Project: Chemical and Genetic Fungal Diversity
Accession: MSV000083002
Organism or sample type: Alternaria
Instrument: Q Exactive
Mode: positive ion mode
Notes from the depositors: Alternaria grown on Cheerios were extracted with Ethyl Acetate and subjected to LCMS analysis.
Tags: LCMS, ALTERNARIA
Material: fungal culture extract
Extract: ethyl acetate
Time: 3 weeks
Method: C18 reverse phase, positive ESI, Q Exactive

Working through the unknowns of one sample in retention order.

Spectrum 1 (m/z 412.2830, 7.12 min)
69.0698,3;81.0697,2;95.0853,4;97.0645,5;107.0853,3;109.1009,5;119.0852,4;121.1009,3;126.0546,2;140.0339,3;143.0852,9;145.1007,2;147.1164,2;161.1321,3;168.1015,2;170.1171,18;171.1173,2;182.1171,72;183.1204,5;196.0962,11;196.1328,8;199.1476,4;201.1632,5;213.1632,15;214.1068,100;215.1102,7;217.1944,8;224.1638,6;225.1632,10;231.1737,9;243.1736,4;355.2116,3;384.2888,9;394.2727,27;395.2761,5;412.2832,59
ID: The ion is C26H38NO3+. Class: Prenol lipids.
Annotated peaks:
95.0853 C7H11+
97.0645 C6H9O+
109.1009 C8H13+
119.0852 C9H11+
143.0852 C11H11+
170.1171 C9H16NO2+
182.1171 C10H16NO2+
196.0962 C10H14NO3+
196.1328 C11H18NO2+
201.1632 C15H21+
213.1632 C16H21+ (loss of C10H17NO3)
217.1944 C16H25+ (loss of C10H13NO3)
224.1638 C13H22NO2+ (loss of C13H16O)
225.1632 C17H21+ (loss of C9H17NO3)
231.1737 C16H23O+ (loss of C10H15NO2)
243.1736 C17H23O+ (loss of C9H15NO2)
384.2888 C25H38NO2+ (loss of CO)
394.2727 C26H36NO2+ (loss of H2O)
412.2832 C26H38NO3+ (precursor)

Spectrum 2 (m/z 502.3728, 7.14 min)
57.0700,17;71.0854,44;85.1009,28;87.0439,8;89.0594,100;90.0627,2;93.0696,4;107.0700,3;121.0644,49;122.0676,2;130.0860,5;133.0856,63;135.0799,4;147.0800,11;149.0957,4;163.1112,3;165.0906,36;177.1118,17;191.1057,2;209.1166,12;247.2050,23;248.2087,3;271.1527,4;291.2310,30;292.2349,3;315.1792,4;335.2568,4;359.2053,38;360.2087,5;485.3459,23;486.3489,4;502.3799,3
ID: Tentatively CCCCCCCCCc1ccc(OCCOCCOCCOCCOCCOCCO)cc1 or a related isomer (C27H48O7, [M+NH4]+). Class: Benzene and substituted derivatives.
Chance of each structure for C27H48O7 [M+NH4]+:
CCCCCCC(C)(C)c1ccc(OCCOCCOCCOCCOCCOCCO)cc1: 0.21
CCCCCCCCCc1ccc(OCCOCCOCCOCCOCCOCCO)cc1: 0.14
something else: 0.65
Annotated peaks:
57.0700 C4H9+
71.0854 C5H11+
85.1009 C6H13+
87.0439 C4H7O2+
93.0696 C7H9+
121.0644 C8H9O+
147.0800 C10H11O+
149.0957 C10H13O+
165.0906 C10H13O2+
209.1166 C12H17O3+
247.2050 C17H27O+
359.2053 C18H31O7+ (loss of C9H21N)
485.3459 C27H49O7+ (loss of NH3)

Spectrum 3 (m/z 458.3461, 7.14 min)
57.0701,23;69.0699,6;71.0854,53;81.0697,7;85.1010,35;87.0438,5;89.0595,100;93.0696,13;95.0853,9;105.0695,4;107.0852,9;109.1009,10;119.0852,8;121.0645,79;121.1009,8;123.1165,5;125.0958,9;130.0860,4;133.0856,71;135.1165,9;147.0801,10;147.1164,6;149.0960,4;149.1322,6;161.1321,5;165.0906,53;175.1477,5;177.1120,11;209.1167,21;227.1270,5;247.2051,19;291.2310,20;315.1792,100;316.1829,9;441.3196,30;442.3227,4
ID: Tentatively CCCCCCCCCc1ccc(OCCOCCOCCOCCOCCO)cc1 or a related isomer (C25H44O6, [M+NH4]+). Class: Benzene and substituted derivatives.
Chance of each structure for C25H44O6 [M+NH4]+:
CCCCCCC(C)(C)c1ccc(OCCOCCOCCOCCOCCO)cc1: 0.28
CCCCCCCCCc1ccc(OCCOCCOCCOCCOCCO)cc1: 0.14
something else: 0.58
Annotated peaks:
57.0701 C4H9+
69.0699 C5H9+
71.0854 C5H11+
81.0697 C6H9+
85.1010 C6H13+
87.0438 C4H7O2+
93.0696 C7H9+
95.0853 C7H11+
105.0695 C8H9+
107.0852 C8H11+
109.1009 C8H13+
119.0852 C9H11+
121.0645 C8H9O+
121.1009 C9H13+
123.1165 C9H15+
125.0958 C8H13O+
135.1165 C10H15+
147.0801 C10H11O+
147.1164 C11H15+
149.1322 C11H17+
161.1321 C12H17+
165.0906 C10H13O2+
175.1477 C13H19+
209.1167 C12H17O3+
227.1270 C12H19O4+
247.2051 C17H27O+
315.1792 C16H27O6+ (loss of C9H21N)
441.3196 C25H45O6+ (loss of NH3)

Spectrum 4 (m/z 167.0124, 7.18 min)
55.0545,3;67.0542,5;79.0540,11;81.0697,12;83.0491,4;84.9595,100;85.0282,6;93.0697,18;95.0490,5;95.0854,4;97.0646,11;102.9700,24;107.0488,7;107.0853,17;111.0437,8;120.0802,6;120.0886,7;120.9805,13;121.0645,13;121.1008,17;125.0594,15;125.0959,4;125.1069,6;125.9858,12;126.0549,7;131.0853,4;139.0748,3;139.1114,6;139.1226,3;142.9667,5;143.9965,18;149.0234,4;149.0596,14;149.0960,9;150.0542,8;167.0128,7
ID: Tentative composition C11H3O2+. May be an in-source fragment.

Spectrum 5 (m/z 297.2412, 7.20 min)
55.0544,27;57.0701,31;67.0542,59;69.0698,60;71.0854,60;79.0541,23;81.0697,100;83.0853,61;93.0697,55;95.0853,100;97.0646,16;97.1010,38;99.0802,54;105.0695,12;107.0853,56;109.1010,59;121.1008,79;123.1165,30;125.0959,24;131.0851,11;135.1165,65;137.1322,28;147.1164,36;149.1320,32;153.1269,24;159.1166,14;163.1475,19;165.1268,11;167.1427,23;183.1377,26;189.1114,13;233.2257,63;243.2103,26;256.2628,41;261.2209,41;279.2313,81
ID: A weak lead: FA 18:1;O2, C18H34O4, [M+H-H2O]+.
Annotated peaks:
55.0544 C4H7+
57.0701 C4H9+
67.0542 C5H7+
69.0698 C5H9+
71.0854 C5H11+
79.0541 C6H7+
81.0697 C6H9+
83.0853 C6H11+
93.0697 C7H9+
95.0853 C7H11+
97.0646 C6H9O+
97.1010 C7H13+
99.0802 C6H11O+ (loss of C12H22O2)
105.0695 C8H9+ (loss of C10H24O3)
107.0853 C8H11+ (loss of C10H22O3)
109.1010 C8H13+ (loss of C10H20O3)
121.1008 C9H13+ (loss of C9H20O3)
123.1165 C9H15+ (loss of C9H18O3)
125.0959 C8H13O+ (loss of C10H20O2)
131.0851 C10H11+ (loss of C8H22O3)
135.1165 C10H15+ (loss of C8H18O3)
137.1322 C10H17+ (loss of C8H16O3)
147.1164 C11H15+ (loss of C7H18O3)
149.1320 C11H17+ (loss of C7H16O3)
153.1269 C10H17O+ (loss of C8H16O2)
159.1166 C12H15+ (loss of C6H18O3)
163.1475 C12H19+ (loss of C6H14O3)
165.1268 C11H17O+ (loss of C7H16O2)
167.1427 C11H19O+ (loss of C7H14O2)
183.1377 C11H19O2+ (loss of C7H14O)
233.2257 C17H29+ (loss of CH2O2 + H2O)
243.2103 C18H27+ (loss of 3 H2O)
261.2209 C18H29O+ (loss of 2 H2O)
279.2313 C18H31O2+ (loss of H2O)

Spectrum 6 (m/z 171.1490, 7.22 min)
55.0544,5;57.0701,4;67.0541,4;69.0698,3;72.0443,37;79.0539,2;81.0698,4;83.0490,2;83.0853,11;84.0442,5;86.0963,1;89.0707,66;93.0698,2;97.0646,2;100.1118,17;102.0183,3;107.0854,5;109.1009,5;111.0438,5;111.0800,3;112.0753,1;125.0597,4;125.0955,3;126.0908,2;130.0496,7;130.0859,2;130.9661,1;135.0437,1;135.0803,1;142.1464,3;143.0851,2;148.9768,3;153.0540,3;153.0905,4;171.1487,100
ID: Tentatively 3-Cyclohexyl-1,1-dimethylurea, CN(C)C(=O)NC1CCCCC1 (C9H18N2O, [M+H]+).
Chance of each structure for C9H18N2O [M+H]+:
3-Cyclohexyl-1,1-dimethylurea, CN(C)C(=O)NC1CCCCC1: 0.60
something else: 0.40
Annotated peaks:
55.0544 C4H7+ (loss of C5H12N2O)
57.0701 C4H9+ (loss of C5H10N2O)
67.0541 C5H7+ (loss of C4H12N2O)
69.0698 C5H9+ (loss of C4H10N2O)
72.0443 C3H6NO+ (loss of C6H13N)
81.0698 C6H9+ (loss of C3H10N2O)
83.0853 C6H11+ (loss of C3H8N2O)
84.0442 C4H6NO+ (loss of C5H13N)
89.0707 C3H9N2O+ (loss of C6H10)
100.1118 C6H14N+ (loss of C3H5NO)
107.0854 C8H11+ (loss of CH8N2O)
109.1009 C8H13+ (loss of CH6N2O)
111.0800 C7H11O+ (loss of C2H8N2)
125.0955 C8H13O+ (loss of CH6N2)
171.1487 C9H19N2O+ (precursor)

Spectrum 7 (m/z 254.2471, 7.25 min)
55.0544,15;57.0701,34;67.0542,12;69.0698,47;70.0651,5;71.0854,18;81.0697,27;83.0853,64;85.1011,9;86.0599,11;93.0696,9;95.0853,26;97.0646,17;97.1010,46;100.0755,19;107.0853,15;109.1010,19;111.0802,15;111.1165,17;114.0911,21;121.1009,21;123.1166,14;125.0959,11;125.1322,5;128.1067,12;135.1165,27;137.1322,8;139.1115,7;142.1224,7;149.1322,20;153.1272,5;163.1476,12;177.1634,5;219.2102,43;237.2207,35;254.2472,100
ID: Likely formula C16H31NO ([M+H]+, ion C16H32NO+). Class: Fatty Acyls.
Annotated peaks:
55.0544 C4H7+ (loss of C12H25NO)
57.0701 C4H9+ (loss of C12H23NO)
67.0542 C5H7+ (loss of C11H25NO)
69.0698 C5H9+ (loss of C11H23NO)
70.0651 C4H8N+ (loss of C12H24O)
71.0854 C5H11+ (loss of C11H21NO)
81.0697 C6H9+ (loss of C10H23NO)
83.0853 C6H11+ (loss of C10H21NO)
85.1011 C6H13+ (loss of C10H19NO)
86.0599 C4H8NO+ (loss of C12H24)
93.0696 C7H9+ (loss of C9H23NO)
95.0853 C7H11+ (loss of C9H21NO)
97.0646 C6H9O+ (loss of C10H23N)
97.1010 C7H13+ (loss of C9H19NO)
100.0755 C5H10NO+ (loss of C11H22)
107.0853 C8H11+ (loss of C8H21NO)
109.1010 C8H13+ (loss of C8H19NO)
111.0802 C7H11O+ (loss of C9H21N)
111.1165 C8H15+ (loss of C8H17NO)
114.0911 C6H12NO+ (loss of C10H20)
121.1009 C9H13+ (loss of C7H19NO)
123.1166 C9H15+ (loss of C7H17NO)
125.0959 C8H13O+ (loss of C8H19N)
125.1322 C9H17+ (loss of C7H15NO)
128.1067 C7H14NO+ (loss of C9H18)
135.1165 C10H15+ (loss of C6H17NO)
137.1322 C10H17+ (loss of C6H15NO)
139.1115 C9H15O+ (loss of C7H17N)
142.1224 C8H16NO+ (loss of C8H16)
153.1272 C10H17O+ (loss of C6H15N)
177.1634 C13H21+ (loss of C3H11NO)
219.2102 C16H27+ (loss of H2O + NH3)
237.2207 C16H29O+ (loss of NH3)
254.2472 C16H32NO+ (precursor)

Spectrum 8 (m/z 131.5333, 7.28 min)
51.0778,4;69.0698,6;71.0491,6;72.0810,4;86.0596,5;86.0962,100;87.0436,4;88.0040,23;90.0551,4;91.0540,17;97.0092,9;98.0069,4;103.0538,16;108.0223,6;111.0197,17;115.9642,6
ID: Unassigned.

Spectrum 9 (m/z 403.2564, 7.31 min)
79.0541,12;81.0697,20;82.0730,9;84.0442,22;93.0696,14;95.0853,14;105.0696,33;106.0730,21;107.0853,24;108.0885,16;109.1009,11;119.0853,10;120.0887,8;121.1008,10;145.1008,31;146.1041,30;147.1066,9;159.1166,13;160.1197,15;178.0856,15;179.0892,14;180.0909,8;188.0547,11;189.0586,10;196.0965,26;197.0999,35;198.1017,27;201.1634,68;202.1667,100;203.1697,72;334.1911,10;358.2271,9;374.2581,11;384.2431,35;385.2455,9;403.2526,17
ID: Small ions: 159.1166 C12H15+, 145.1008 C11H13+, 121.1008 C9H13+, 119.0853 C9H11+, 109.1009 C8H13+, 107.0853 C8H11+, 105.0696 C8H9+, 95.0853 C7H11+, 93.0696 C7H9+, 84.0442 C4H6NO+, 81.0697 C6H9+, 79.0541 C6H7+. Commonly read as 84.0442 (glutamate or glutamine fragment), though other structures fit.

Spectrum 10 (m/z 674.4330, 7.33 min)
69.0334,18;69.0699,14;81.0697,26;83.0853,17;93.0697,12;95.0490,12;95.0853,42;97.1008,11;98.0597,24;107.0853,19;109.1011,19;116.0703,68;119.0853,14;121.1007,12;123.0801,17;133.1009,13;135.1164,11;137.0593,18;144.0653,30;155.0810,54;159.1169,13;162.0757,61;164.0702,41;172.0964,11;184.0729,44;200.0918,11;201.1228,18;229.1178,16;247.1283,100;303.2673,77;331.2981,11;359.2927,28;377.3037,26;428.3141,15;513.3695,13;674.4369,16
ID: Small ions: 172.0964 C8H14NO3+, 162.0757 C6H12NO4+, 159.1169 C12H15+, 155.0810 C7H11N2O2+, 144.0653 C6H10NO3+, 135.1164 C10H15+, 133.1009 C10H13+, 123.0801 C8H11O+, 121.1007 C9H13+, 119.0853 C9H11+, 116.0703 C5H10NO2+, 109.1011 C8H13+, 107.0853 C8H11+, 98.0597 C5H8NO+, 97.1008 C7H13+, 95.0853 C7H11+, 95.0490 C6H7O+, 93.0697 C7H9+, 83.0853 C6H11+, 81.0697 C6H9+, 69.0699 C5H9+, 69.0334 C4H5O+. Candidate ion formulas, none certain: C35H61N3NaO8+ 0.18.

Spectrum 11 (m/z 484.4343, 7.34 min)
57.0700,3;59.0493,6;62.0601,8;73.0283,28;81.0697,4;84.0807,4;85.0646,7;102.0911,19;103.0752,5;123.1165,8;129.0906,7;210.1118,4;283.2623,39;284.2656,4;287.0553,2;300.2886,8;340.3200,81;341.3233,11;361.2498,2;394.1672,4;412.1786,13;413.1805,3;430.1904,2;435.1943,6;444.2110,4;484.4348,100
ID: Tentative composition C29H58NO4+.
Annotated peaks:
59.0493 C3H7O+
62.0601 C2H8NO+
73.0283 C3H5O2+
81.0697 C6H9+
84.0807 C5H10N+
85.0646 C5H9O+
102.0911 C5H12NO+
103.0752 C5H11O2+
123.1165 C9H15+
129.0906 C7H13O2+
283.2623 C18H35O2+
300.2886 C18H38NO2+ (loss of C11H20O2)
340.3200 C21H42NO2+ (loss of C8H16O2)
484.4348 C29H58NO4+ (precursor)

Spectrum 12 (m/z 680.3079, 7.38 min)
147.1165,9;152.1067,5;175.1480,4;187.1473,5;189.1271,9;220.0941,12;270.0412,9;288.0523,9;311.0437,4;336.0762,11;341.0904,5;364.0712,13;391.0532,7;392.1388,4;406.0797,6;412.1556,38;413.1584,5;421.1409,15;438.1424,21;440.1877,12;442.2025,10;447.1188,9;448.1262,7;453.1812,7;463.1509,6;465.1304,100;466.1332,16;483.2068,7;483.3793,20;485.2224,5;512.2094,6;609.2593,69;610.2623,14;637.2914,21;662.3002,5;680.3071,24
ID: Small ions: 152.1067 C9H14NO+, 147.1165 C11H15+.

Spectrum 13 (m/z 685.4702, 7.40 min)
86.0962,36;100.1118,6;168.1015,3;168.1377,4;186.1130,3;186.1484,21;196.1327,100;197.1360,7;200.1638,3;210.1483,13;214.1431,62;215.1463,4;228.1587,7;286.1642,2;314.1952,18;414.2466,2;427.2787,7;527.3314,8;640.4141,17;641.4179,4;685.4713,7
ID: Tentatively Enniatin I, CCC(C)C1OC(=O)C(C(C)C)N(C)C(=O)C(C(C)C)OC(=O)C(C(C)C)N(C)C(=O)C(C(C)CC)OC(=O)C(C(C)C)N(C)C1=O or a related isomer (C35H61N3O9, [M+NH4]+). Class: Peptidomimetics.
Annotated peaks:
86.0962 C5H12N+
100.1118 C6H14N+
186.1484 C10H20NO2+
196.1327 C11H18NO2+
210.1483 C12H20NO2+
214.1431 C11H20NO3+
228.1587 C12H22NO3+
314.1952 C16H28NO5+
427.2787 C22H39N2O6+
527.3314 C27H47N2O8+ (loss of C8H18N2O)
640.4141 C33H58N3O9+ (loss of C2H7N)
685.4713 C35H65N4O9+ (precursor)

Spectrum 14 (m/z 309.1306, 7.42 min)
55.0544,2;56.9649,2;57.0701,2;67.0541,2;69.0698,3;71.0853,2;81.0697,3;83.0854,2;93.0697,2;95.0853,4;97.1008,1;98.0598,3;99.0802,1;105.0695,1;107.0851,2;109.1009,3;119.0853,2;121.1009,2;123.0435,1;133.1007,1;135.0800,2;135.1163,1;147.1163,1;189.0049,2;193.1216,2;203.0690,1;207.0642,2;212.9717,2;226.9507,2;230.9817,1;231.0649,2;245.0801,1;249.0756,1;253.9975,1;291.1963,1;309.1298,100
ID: Likely formula C14H22O6 ([M+Na]+, ion C14H22NaO6+).
Annotated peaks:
55.0544 C4H7+
57.0701 C4H9+
67.0541 C5H7+
69.0698 C5H9+
71.0853 C5H11+
81.0697 C6H9+
83.0854 C6H11+
93.0697 C7H9+
95.0853 C7H11+
97.1008 C7H13+
99.0802 C6H11O+
105.0695 C8H9+
107.0851 C8H11+
109.1009 C8H13+
119.0853 C9H11+ (loss of C5H11NaO6)
121.1009 C9H13+ (loss of C5H9NaO6)
123.0435 C7H7O2+ (loss of C7H15NaO4)
133.1007 C10H13+ (loss of C4H9NaO6)
135.0800 C9H11O+ (loss of C5H11NaO5)
135.1163 C10H15+ (loss of C4H7NaO6)
147.1163 C11H15+ (loss of C3H7NaO6)
193.1216 C12H17O2+ (loss of C2H5NaO4)
203.0690 C12H11O3+ (loss of C2H11NaO3)
207.0642 C11H11O4+ (loss of C3H11NaO2)
309.1298 C14H22NaO6+ (precursor)

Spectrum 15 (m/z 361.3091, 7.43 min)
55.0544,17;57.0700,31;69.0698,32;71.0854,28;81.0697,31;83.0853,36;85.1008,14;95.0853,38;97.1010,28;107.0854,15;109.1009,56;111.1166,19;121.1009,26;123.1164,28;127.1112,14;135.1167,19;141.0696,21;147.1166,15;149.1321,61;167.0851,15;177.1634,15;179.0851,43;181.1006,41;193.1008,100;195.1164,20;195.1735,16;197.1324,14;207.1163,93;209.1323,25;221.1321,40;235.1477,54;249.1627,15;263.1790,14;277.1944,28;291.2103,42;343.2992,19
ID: Tentative composition C24H41O2+.
Chance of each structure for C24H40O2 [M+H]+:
5beta-Cholanic acid, CC(CCC(=O)O)C1CCC2C3CCC4CCCCC4(C)C3CCC12C: 0.21
Streptoone A, CCC(=O)CCC(C)=CCCC(C)=CCCC=CC(C)CC(C)C(C)=O: 0.04
something else: 0.75
Annotated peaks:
55.0544 C4H7+
57.0700 C4H9+
69.0698 C5H9+
71.0854 C5H11+
81.0697 C6H9+
83.0853 C6H11+
85.1008 C6H13+
95.0853 C7H11+
97.1010 C7H13+
107.0854 C8H11+
109.1009 C8H13+
111.1166 C8H15+
121.1009 C9H13+
123.1164 C9H15+
127.1112 C8H15O+
135.1167 C10H15+
141.0696 C11H9+
147.1166 C11H15+
149.1321 C11H17+
177.1634 C13H21+ (loss of C11H20O2)
195.1735 C13H23O+ (loss of C11H18O)
197.1324 C15H17+ (loss of C9H24O2)
343.2992 C24H39O+ (loss of H2O)
